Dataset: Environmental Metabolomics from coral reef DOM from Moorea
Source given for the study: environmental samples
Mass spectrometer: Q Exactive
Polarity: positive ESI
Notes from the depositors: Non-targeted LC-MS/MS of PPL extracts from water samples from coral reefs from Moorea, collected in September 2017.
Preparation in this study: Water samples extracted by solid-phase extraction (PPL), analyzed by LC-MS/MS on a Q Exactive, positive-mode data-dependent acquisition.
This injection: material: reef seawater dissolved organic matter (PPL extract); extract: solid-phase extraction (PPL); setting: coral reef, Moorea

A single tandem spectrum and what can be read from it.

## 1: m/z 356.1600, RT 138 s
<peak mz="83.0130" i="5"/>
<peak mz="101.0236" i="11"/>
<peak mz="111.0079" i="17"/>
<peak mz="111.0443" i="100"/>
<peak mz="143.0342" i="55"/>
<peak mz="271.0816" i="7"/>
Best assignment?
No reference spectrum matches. No confident formula. Fragments with one fitting formula: 143.0342 C6H7O4+, 111.0443 C6H7O2+, 111.0079 C5H3O3+, 101.0236 C4H5O3+, 83.0130 C4H3O2+.
